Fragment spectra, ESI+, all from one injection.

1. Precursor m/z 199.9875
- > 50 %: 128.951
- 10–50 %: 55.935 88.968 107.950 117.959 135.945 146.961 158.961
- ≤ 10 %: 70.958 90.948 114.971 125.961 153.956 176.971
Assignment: Likely inorganic or metal-containing ion. Confidence 0.80. RT = 425 s

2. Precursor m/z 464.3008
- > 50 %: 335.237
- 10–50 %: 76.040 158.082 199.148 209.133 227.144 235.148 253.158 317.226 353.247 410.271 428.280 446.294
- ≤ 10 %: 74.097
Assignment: [M+H]+ of C26H41NO6; a weak lead is 7-oxo-glycodeoxycholate, CC(CCC(=O)NCC(=O)O)C1CCC2C3C(=O)CC4CC(O)CCC4(C)C3CC(O)C12C or something close to it. Class: Steroids and steroid derivatives. Confidence 0.52. RT = 468 s.
Candidates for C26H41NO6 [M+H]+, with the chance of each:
- 7-oxo-glycodeoxycholate, CC(CCC(=O)NCC(=O)O)C1CCC2C3C(=O)CC4CC(O)CCC4(C)C3CC(O)C12C 0.32
- other 0.68
Peak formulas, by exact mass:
- 74.097: C4H12N+
- 76.040: C2H6NO2+
- 158.082: C7H12NO3+
- 199.148: C15H19+
- 209.133: C16H17+
- 227.144: C16H19O+
- 235.148: C18H19+
- 253.158: C18H21O+
- 317.226: C24H29+
- 335.237: C24H31O+
- 353.247: C24H33O2+
- 428.280: C26H38NO4+ loss of 2 H2O

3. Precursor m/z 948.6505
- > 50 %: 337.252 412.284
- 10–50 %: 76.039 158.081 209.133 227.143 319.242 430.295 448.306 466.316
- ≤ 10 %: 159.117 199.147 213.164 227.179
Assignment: [2M+NH4]+ of C26H43NO6; best candidate, uncertain: glycocholic acid, CC(CCC(=O)NCC(=O)O)C1CCC2C3C(O)CC4CC(O)CCC4(C)C3CC(O)C12C. This ion alone may not settle the call. Confidence 0.62. RT = 510 s.
Peak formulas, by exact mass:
- 76.039: C2H6NO2+
- 158.081: C7H12NO3+
- 159.117: C12H15+
- 199.147: C15H19+
- 209.133: C16H17+
- 213.164: C16H21+
- 227.143: C16H19O+
- 227.179: C17H23+
- 319.242: C24H31+
- 337.252: C24H33O+
- 412.284: C26H38NO3+
- 430.295: C26H40NO4+
- 448.306: C26H42NO5+
- 466.316: C26H44NO6+

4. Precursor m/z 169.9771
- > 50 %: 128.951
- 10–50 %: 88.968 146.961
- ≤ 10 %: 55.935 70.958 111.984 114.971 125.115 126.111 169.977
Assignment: Likely inorganic or metal-containing ion. Confidence 0.80. RT = 455 s

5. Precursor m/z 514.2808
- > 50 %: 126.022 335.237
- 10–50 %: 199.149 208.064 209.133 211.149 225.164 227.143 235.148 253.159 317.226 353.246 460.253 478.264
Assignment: [M+H]+ of C26H43NO7S; a weak lead is 7-oxo-taurodeoxycholate, CC(CCC(=O)NCCS(=O)(=O)O)C1CCC2C3C(=O)CC4CC(O)CCC4(C)C3CC(O)C12C or something close to it. Class: Steroids and steroid derivatives. Confidence 0.52. RT = 513 s.
Candidates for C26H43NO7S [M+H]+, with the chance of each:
- 7-oxo-taurodeoxycholate, CC(CCC(=O)NCCS(=O)(=O)O)C1CCC2C3C(=O)CC4CC(O)CCC4(C)C3CC(O)C12C 0.43
- other 0.57
Peak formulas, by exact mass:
- 126.022: C2H8NO3S+
- 199.149: C15H19+
- 208.064: C7H14NO4S+
- 211.149: C16H19+
- 225.164: C17H21+
- 227.143: C16H19O+
- 235.148: C18H19+
- 253.159: C18H21O+
- 317.226: C24H29+
- 335.237: C24H31O+
- 353.246: C24H33O2+

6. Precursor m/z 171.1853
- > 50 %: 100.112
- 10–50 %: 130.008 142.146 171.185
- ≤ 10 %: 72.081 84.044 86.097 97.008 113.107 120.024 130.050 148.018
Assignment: Ion C10H23N2+, likely [M+H]+ of C10H22N2; structure open. Confidence 0.73. RT = 457 s.
Peak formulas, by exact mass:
- 72.081: C4H10N+ loss of C6H13N
- 86.097: C5H12N+ loss of C5H11N
- 100.112: C6H14N+ loss of C4H9N
- 113.107: C6H13N2+ loss of C4H10
- 171.185: precursor

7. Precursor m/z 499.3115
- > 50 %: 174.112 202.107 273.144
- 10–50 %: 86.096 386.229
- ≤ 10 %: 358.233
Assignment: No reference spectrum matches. Candidate ion formulas, none certain: C24H43N4O7+, score 0.16. RT = 512 s

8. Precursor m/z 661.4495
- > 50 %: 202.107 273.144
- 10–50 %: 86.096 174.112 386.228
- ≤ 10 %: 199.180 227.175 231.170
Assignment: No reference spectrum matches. No confident formula. RT = 485 s

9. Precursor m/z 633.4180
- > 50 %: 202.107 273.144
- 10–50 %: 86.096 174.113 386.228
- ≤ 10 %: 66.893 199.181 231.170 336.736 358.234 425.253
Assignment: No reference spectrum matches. No confident formula. RT = 486 s

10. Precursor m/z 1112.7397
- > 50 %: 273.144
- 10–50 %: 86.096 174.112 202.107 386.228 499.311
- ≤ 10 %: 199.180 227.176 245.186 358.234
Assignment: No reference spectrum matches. No confident formula. RT = 512 s

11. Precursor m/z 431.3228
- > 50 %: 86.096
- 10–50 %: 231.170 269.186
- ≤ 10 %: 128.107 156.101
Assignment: Ion formula probably C21H43N4O5+. Confidence 0.62. RT = 447 s.
Peak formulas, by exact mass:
- 86.096: C5H12N+
- 128.107: C7H14NO+
- 231.170: C11H23N2O3+
- 269.186: C14H25N2O3+

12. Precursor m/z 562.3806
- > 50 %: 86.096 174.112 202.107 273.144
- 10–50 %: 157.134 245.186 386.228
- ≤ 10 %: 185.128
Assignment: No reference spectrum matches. No confident formula. RT = 443 s

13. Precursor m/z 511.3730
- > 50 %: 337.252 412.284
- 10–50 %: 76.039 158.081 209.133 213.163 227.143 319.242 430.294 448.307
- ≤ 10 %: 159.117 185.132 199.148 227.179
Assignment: Ion C28H51N2O6+, likely [M+NH4]+ of C28H47NO6; structure open. Class: Steroids and steroid derivatives. Confidence 0.83. RT = 509 s.
Candidates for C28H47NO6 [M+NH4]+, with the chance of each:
- CCOC(=O)CNC(=O)CCC(C)C1CCC2C3C(O)CC4CC(O)CCC4(C)C3CC(O)C12C 0.30
- other 0.70
Peak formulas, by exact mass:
- 76.039: C2H6NO2+
- 158.081: C7H12NO3+
- 159.117: C12H15+
- 185.132: C14H17+
- 199.148: C15H19+
- 209.133: C16H17+
- 213.163: C16H21+
- 227.143: C16H19O+
- 227.179: C17H23+
- 412.284: C26H38NO3+ loss of C2H13NO3
- 430.294: C26H40NO4+ loss of C2H11NO2
- 448.307: C26H42NO5+ loss of C2H9NO

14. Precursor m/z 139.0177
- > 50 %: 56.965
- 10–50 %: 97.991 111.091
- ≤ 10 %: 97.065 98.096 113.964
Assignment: Reads as calcium adduct ion (CaC4H7N2O+). A better scan would help confirm this. Confidence 0.90. RT = 420 s

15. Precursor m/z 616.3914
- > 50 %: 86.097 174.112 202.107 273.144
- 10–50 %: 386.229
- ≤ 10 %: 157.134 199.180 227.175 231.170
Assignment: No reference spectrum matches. No confident formula. RT = 484 s

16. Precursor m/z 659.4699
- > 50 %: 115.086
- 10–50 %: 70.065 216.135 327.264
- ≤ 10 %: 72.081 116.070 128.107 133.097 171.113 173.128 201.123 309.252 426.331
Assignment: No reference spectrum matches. No confident formula. RT = 405 s

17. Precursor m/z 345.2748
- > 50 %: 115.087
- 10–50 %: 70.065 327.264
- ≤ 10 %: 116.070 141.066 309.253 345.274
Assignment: [M+H]+ of C18H36N2O4; a weak lead is 3-hydroxytridecanoyl ornithine, CCCCCCCCCCC(O)CC(=O)NC(CCCN)C(=O)O or something close to it. Confidence 0.52. RT = 444 s.
Candidates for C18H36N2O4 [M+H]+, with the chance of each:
- 3-hydroxytridecanoyl ornithine, CCCCCCCCCCC(O)CC(=O)NC(CCCN)C(=O)O 0.52
- other 0.48
Peak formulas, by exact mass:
- 70.065: C4H8N+
- 115.087: C5H11N2O+
- 116.070: C5H10NO2+
- 309.253: C18H33N2O2+ loss of 2 H2O
- 327.264: C18H35N2O3+ loss of H2O
- 345.274: precursor

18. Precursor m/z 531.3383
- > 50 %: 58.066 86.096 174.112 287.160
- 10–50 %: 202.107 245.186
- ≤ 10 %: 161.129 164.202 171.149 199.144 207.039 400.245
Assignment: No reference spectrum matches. Candidate ion formulas, none certain: C25H47N4O8+, score 0.31. RT = 453 s

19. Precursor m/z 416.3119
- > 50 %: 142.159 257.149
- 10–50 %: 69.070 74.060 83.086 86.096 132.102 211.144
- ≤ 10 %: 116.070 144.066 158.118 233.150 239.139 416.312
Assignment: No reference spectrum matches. Candidate ion formulas, none certain: C21H42N3O5+, score 0.43. RT = 399 s

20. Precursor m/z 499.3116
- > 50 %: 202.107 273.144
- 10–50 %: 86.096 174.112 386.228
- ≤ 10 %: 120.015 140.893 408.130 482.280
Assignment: Ion formula probably C24H43N4O7+. This ion alone may not settle the call. Confidence 0.84. RT = 442 s.
Peak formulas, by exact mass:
- 86.096: C5H12N+
- 174.112: C8H16NO3+
- 202.107: C9H16NO4+
- 273.144: C12H21N2O5+
- 386.228: C18H32N3O6+

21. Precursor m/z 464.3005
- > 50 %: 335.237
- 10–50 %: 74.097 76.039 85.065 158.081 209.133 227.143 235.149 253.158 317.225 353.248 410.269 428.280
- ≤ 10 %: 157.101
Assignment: [M+H]+ of C26H41NO6; a weak lead is 7-oxo-glycodeoxycholate, CC(CCC(=O)NCC(=O)O)C1CCC2C3C(=O)CC4CC(O)CCC4(C)C3CC(O)C12C or something close to it. Class: Steroids and steroid derivatives. Confidence 0.52. RT = 501 s.
Candidates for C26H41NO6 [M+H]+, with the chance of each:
- 7-oxo-glycodeoxycholate, CC(CCC(=O)NCC(=O)O)C1CCC2C3C(=O)CC4CC(O)CCC4(C)C3CC(O)C12C 0.30
- other 0.70
Peak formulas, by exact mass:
- 74.097: C4H12N+
- 76.039: C2H6NO2+
- 85.065: C5H9O+
- 157.101: C12H13+
- 158.081: C7H12NO3+
- 209.133: C16H17+
- 227.143: C16H19O+
- 235.149: C18H19+
- 253.158: C18H21O+
- 335.237: C24H31O+
- 353.248: C24H33O2+
- 410.269: C26H36NO3+ loss of 3 H2O
- 428.280: C26H38NO4+ loss of 2 H2O

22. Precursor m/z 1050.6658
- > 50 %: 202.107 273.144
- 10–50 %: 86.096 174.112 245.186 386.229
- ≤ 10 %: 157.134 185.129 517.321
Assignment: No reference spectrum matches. No confident formula. RT = 442 s

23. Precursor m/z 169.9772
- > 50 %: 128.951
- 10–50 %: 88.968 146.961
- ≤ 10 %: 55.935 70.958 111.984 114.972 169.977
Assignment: Likely inorganic or metal-containing ion. Confidence 0.80. RT = 423 s

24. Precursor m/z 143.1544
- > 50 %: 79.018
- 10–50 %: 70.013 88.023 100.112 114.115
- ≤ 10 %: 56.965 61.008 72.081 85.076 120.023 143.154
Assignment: Ion formula probably C8H19N2+. This spectrum alone may not be enough to confirm it. Some main peaks are unassigned, so the spectrum may be mixed. RT = 414 s

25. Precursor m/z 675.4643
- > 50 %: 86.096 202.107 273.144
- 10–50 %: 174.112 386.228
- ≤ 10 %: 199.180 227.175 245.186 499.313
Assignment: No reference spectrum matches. No confident formula. RT = 511 s

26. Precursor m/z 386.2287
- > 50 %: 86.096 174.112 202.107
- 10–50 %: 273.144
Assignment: Ion formula probably C18H32N3O6+. Confidence 0.63. RT = 440 s.
Peak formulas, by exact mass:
- 86.096: C5H12N+
- 174.112: C8H16NO3+
- 202.107: C9H16NO4+
- 273.144: C12H21N2O5+

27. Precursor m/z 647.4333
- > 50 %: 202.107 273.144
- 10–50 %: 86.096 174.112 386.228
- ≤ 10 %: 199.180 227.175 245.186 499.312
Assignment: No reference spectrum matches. No confident formula. RT = 511 s

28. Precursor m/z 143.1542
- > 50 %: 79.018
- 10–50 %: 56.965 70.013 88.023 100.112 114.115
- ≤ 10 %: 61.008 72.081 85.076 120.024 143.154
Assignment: Ion formula probably C8H19N2+. This spectrum alone may not be enough to confirm it. Some main peaks are unassigned, so the spectrum may be mixed. RT = 502 s

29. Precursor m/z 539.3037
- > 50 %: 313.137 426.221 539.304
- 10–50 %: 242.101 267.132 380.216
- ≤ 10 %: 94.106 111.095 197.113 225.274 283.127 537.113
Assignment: Ion C24H44N4NaO8+, likely [M+Na]+ of C24H44N4O8; structure open. Class: Carboxylic acids and derivatives. This ion alone may not settle the call. Confidence 0.88. RT = 439 s.
Peak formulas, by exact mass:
- 197.113: C6H17N2O5+
- 242.101: C11H16NO5+
- 267.132: C11H20N2NaO4+
- 283.127: C11H20N2NaO5+
- 313.137: C12H22N2NaO6+
- 380.216: C17H31N3NaO5+
- 426.221: C18H33N3NaO7+
- 539.304: precursor

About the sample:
Source: Paenibacillus alvei
Mass spectrometer: Q Exactive
Sample metadata: treatment: inoculated with Paenibacillus; method: C18 positive mode Q Exactive; time: 8 days; material: spent coffee grounds; extract: methanol-water 1:1
Title: Paenibacillus in spent coffee grounds
Tags: Paenibacillus, Coffee, Food
